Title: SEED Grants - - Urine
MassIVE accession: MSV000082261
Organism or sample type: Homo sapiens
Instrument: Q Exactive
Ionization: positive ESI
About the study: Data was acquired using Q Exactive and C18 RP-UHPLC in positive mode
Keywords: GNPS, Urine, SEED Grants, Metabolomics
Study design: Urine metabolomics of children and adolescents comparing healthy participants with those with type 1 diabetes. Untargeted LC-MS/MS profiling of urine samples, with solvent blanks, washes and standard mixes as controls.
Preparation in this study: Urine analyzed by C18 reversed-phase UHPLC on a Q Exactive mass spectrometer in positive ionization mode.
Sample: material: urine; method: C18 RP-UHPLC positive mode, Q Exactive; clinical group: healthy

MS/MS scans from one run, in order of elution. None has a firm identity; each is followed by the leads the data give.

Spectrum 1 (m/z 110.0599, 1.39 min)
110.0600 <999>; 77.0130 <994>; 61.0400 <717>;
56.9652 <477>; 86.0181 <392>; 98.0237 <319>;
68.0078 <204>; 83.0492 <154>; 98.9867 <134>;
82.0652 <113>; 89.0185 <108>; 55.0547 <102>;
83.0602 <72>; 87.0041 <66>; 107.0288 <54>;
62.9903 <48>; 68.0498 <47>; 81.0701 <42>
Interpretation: Ion formula probably C6H8NO+. Much of the strong signal is not assigned to this ion.

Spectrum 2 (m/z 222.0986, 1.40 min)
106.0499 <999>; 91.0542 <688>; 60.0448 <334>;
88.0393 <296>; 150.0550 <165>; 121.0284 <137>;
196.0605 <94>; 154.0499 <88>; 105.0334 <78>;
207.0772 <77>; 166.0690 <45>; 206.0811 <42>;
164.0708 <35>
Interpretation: Composition C9H12N5O2+; not identified further. Likely class: Pteridines and derivatives. This scan alone may not settle the call.
Peak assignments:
  88.0393: C3H6NO2+
  60.0448: C2H6NO+

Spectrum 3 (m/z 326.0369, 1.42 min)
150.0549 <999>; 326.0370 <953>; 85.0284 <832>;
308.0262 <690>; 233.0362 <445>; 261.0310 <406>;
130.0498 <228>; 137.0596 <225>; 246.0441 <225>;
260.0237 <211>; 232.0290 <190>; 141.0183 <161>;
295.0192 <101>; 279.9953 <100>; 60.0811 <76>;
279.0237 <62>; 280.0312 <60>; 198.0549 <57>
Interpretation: Likely Urothion, CSc1c(C(O)CO)sc2nc3nc(N)[nH]c(=O)c3nc12 (C11H11N5O3S2, [M+H]+).
Peak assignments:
  326.0370: precursor
  308.0262: C11H10N5O2S2+ (loss of H2O)
  295.0192: C10H9N5O2S2+•
  280.0312: C10H10N5OS2+ (loss of CH2O2)
  279.9953: C9H6N5O2S2+ (loss of C2H6O)
  261.0310: C10H7N5O2S+•
  260.0237: C10H6N5O2S+ (loss of CH6OS)
  246.0441: C10H8N5OS+ (loss of CH4O2S)
  233.0362: C9H7N5OS+•
  232.0290: C9H6N5OS+ (loss of C2H6O2S)
  150.0549: C8H8NO2+
  137.0596: C8H9O2+
  130.0498: C5H8NO3+
  85.0284: C4H5O2+
Possible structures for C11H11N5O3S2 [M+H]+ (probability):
  Urothion, CSc1c(C(O)CO)sc2nc3nc(N)[nH]c(=O)c3nc12, p=0.75
  other, p=0.25

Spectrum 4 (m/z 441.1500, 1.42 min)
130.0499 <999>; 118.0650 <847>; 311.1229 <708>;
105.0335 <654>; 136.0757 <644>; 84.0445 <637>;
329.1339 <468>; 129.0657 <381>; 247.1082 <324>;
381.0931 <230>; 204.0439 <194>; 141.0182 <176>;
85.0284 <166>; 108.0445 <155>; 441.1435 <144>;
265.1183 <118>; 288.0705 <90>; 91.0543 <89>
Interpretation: C19H25N2O10+; most likely C19H24N2O10 as [M+H]+. No structure assigned.
Peak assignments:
  381.0931: C16H17N2O9+ (loss of C3H8O)
  329.1339: C14H21N2O7+
  311.1229: C14H19N2O6+
  288.0705: C11H14NO8+
  265.1183: C13H17N2O4+
  247.1082: C13H15N2O3+
  141.0182: C6H5O4+
  136.0757: C8H10NO+
  130.0499: C5H8NO3+
  129.0657: C5H9N2O2+
  118.0650: C8H8N+
  108.0445: C6H6NO+
  105.0335: C7H5O+
  91.0543: C7H7+
  85.0284: C4H5O2+
  84.0445: C4H6NO+

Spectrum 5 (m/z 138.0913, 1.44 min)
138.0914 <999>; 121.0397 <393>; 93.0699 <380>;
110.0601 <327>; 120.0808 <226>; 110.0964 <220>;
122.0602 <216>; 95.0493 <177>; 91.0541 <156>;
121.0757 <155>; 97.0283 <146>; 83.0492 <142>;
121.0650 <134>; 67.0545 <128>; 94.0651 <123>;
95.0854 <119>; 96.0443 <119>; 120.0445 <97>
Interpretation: Composition C8H12NO+; not identified further.
Peak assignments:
  138.0914: precursor
  122.0602: C7H8NO+ (loss of CH4)
  121.0650: C8H9O+ (loss of NH3)
  120.0808: C8H10N+ (loss of H2O)
  110.0964: C7H12N+ (loss of CO)
  110.0601: C6H8NO+ (loss of C2H4)
  96.0443: C5H6NO+ (loss of C3H6)
  95.0854: C7H11+ (loss of HNCO)
  95.0493: C6H7O+ (loss of C2H5N)
  94.0651: C6H8N+ (loss of C2H4O)
  93.0699: C7H9+ (loss of CH3NO)
  91.0541: C7H7+ (loss of CH5NO)
  83.0492: C5H7O+ (loss of C3H5N)
  67.0545: C5H7+ (loss of C3H5NO)

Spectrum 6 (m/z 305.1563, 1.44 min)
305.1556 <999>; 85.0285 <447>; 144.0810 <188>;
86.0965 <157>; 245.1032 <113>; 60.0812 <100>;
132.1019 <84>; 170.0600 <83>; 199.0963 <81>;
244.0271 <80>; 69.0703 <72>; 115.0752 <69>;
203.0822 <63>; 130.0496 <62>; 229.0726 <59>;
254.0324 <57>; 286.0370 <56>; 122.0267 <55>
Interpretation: Low-mass fragments fit 130.0496 C5H8NO3+, 86.0965 C5H12N+, 85.0285 C4H5O2+, 69.0703 C5H9+, 60.0812 C3H10N+. Possible markers: 86.0965 (leucine or isoleucine immonium), 85.0285 (the acylcarnitine marker).

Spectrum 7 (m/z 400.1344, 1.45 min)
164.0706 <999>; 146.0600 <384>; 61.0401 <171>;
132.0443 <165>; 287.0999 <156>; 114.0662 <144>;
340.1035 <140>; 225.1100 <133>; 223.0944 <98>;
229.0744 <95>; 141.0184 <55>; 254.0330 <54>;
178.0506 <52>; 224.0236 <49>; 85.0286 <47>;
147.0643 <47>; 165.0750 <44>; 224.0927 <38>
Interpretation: Candidate ion formulas, none certain: C16H22N3O9+ (score 0.64, explains 97%). If C16H22N3O9+: assigned ions: 340.1035 C15H18NO8+, 178.0506 C9H8NO3+, 164.0706 C9H10NO2+, 146.0600 C9H8NO+, 141.0184 C6H5O4+, 132.0443 C8H6NO+, 114.0662 C4H8N3O+, 85.0286 C4H5O2+.

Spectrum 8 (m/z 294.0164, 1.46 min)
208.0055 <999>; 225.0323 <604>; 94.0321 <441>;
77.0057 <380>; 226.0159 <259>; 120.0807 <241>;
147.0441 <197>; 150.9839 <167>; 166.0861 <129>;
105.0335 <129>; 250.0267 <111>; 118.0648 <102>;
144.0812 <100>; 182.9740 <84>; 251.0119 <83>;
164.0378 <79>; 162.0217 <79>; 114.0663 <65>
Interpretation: Losses from the precursor: CO2 to 250.0267. Low-mass fragments fit 118.0648 C8H8N+.
